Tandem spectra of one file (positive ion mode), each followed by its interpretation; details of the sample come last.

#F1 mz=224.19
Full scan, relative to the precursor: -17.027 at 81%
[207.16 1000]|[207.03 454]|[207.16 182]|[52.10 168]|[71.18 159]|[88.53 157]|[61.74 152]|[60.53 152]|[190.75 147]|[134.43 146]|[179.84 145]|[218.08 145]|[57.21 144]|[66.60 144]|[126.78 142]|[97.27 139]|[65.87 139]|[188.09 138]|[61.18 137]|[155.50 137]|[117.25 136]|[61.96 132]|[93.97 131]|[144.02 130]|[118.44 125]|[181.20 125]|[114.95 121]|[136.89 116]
Best ion formula, uncertain: C10H26NO4+. This spectrum alone may not be enough to confirm it. Retention 0.6 min. Energy setting: 35.

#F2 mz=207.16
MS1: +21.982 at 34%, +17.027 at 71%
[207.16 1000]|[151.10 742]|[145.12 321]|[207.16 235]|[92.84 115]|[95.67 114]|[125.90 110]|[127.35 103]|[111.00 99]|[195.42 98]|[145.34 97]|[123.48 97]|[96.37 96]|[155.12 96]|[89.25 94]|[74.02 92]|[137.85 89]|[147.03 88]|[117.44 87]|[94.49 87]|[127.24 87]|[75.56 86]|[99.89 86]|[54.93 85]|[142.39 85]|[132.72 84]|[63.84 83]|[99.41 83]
Best ion formula, uncertain: C10H23O4+. This spectrum alone may not be enough to confirm it. Retention 0.7 min. Energy setting: 35.

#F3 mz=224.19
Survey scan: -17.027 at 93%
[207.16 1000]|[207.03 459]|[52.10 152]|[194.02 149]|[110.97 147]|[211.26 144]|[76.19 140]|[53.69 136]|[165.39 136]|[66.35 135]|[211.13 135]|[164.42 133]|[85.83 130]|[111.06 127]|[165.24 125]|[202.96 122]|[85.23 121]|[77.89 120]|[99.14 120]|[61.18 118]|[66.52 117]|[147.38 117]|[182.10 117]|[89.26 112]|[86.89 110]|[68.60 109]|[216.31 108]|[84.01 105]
Best ion formula, uncertain: C10H26NO4+. This spectrum alone may not be enough to confirm it. Retention 1.2 min. Energy setting: 35.

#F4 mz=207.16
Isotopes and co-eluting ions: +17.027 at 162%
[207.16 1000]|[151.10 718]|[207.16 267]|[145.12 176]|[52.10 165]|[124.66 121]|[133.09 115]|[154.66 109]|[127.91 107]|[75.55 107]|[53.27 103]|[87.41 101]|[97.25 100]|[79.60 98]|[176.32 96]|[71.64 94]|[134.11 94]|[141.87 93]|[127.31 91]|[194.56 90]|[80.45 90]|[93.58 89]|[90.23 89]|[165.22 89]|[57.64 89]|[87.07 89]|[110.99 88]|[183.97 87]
Best ion formula, uncertain: C10H23O4+. This spectrum alone may not be enough to confirm it. Retention 1.5 min. Energy setting: 35.

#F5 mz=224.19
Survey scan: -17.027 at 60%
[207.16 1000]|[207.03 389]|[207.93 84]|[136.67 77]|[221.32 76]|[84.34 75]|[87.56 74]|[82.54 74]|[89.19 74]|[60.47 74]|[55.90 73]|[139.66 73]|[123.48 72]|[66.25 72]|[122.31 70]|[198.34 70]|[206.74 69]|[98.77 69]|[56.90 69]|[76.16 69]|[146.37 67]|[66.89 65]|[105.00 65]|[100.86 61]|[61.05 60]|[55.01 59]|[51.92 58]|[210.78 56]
Tentatively Triethylene glycol monobutyl ether, CCCCOCCOCCOCCO (C10H22O4, [M+NH4]+). This spectrum alone may not be enough to confirm it. Retention 2.0 min. Energy setting: 35.
Ranked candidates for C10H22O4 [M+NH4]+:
  Triethylene glycol monobutyl ether, CCCCOCCOCCOCCO: 56%
  other: 44%

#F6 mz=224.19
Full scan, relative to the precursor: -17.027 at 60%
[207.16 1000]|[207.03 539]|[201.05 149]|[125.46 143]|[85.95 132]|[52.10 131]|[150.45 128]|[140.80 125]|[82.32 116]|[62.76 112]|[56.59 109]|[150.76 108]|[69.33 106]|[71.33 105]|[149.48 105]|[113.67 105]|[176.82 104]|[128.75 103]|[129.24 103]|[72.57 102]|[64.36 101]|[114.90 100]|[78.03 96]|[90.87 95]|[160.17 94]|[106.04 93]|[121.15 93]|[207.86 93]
Best ion formula, uncertain: C10H26NO4+. This spectrum alone may not be enough to confirm it. Retention 2.0 min. Energy setting: 35.

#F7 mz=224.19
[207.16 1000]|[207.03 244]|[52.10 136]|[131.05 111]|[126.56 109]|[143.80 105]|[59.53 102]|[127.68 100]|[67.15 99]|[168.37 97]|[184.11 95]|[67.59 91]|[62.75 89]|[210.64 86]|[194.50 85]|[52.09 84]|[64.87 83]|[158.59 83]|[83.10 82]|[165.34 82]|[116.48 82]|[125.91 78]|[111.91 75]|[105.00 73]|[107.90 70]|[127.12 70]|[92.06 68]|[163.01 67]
Best ion formula, uncertain: C10H26NO4+. This spectrum alone may not be enough to confirm it. The spectrum may be mixed. Retention 2.3 min. Energy setting: 35.

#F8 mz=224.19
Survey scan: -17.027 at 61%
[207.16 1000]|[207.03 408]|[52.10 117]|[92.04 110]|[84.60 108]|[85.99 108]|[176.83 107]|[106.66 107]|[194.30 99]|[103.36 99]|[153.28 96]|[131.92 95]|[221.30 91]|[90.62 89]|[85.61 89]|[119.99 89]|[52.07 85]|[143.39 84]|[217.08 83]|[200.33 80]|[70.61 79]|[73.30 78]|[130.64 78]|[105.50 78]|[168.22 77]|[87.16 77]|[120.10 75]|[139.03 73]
Best ion formula, uncertain: C10H26NO4+. This spectrum alone may not be enough to confirm it. Retention 2.8 min. Energy setting: 35.

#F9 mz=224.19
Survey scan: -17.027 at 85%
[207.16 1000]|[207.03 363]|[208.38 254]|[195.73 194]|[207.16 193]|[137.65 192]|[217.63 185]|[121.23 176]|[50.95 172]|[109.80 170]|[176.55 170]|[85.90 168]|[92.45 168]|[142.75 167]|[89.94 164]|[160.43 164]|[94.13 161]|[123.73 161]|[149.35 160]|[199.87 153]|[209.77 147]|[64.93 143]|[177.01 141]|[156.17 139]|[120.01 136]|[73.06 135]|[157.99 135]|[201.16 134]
Best ion formula, uncertain: C10H26NO4+. This spectrum alone may not be enough to confirm it. Retention 3.0 min. Energy setting: 35.

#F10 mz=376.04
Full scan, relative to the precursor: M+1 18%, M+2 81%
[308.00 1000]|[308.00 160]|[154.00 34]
C15H16Cl3N3O2, seen as [M+H]+; assigned to Prochloraz, CCCN(CCOc1c(Cl)cc(Cl)cc1Cl)C(=O)n1ccnc1. This scan alone may not settle the call. Retention 3.9 min. Energy setting: 35.
Ranked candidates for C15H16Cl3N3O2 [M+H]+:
  Prochloraz, CCCN(CCOc1c(Cl)cc(Cl)cc1Cl)C(=O)n1ccnc1: 91%
  other: 9%

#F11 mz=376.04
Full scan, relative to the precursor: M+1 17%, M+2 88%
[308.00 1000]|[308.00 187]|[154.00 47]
C15H16Cl3N3O2, seen as [M+H]+; assigned to Prochloraz, CCCN(CCOc1c(Cl)cc(Cl)cc1Cl)C(=O)n1ccnc1. This scan alone may not settle the call. Retention 4.3 min. Energy setting: 35.
Ranked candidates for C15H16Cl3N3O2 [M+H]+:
  Prochloraz, CCCN(CCOc1c(Cl)cc(Cl)cc1Cl)C(=O)n1ccnc1: 91%
  other: 9%

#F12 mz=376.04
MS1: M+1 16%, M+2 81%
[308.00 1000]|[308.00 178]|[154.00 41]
C15H16Cl3N3O2, seen as [M+H]+; assigned to Prochloraz, CCCN(CCOc1c(Cl)cc(Cl)cc1Cl)C(=O)n1ccnc1. This scan alone may not settle the call. Retention 4.4 min. Energy setting: 35.
Ranked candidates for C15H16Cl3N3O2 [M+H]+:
  Prochloraz, CCCN(CCOc1c(Cl)cc(Cl)cc1Cl)C(=O)n1ccnc1: 91%
  other: 9%

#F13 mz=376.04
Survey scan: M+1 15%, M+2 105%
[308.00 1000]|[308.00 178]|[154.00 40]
C15H16Cl3N3O2, seen as [M+H]+; assigned to Prochloraz, CCCN(CCOc1c(Cl)cc(Cl)cc1Cl)C(=O)n1ccnc1. This scan alone may not settle the call. Retention 4.4 min. Energy setting: 35.
Ranked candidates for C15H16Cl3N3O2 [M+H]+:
  Prochloraz, CCCN(CCOc1c(Cl)cc(Cl)cc1Cl)C(=O)n1ccnc1: 91%
  other: 9%

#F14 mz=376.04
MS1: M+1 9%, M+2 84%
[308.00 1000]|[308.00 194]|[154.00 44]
C15H16Cl3N3O2, seen as [M+H]+; assigned to Prochloraz, CCCN(CCOc1c(Cl)cc(Cl)cc1Cl)C(=O)n1ccnc1. This scan alone may not settle the call. Retention 4.6 min. Energy setting: 35.
Ranked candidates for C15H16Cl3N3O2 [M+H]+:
  Prochloraz, CCCN(CCOc1c(Cl)cc(Cl)cc1Cl)C(=O)n1ccnc1: 91%
  other: 9%

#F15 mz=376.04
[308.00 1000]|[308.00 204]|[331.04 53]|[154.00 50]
C15H16Cl3N3O2, seen as [M+H]+; assigned to Prochloraz, CCCN(CCOc1c(Cl)cc(Cl)cc1Cl)C(=O)n1ccnc1. This scan alone may not settle the call. Retention 4.7 min. Energy setting: 35.
Ranked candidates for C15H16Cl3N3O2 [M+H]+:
  Prochloraz, CCCN(CCOc1c(Cl)cc(Cl)cc1Cl)C(=O)n1ccnc1: 91%
  other: 9%

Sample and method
Organism listed for the study: Lotus japonicus
Acquired on: LTQ-FT (Thermo Fisher Scientific)
Run details: tissue: leaf; organism: Lotus japonicus; ecotype: B-129
Project: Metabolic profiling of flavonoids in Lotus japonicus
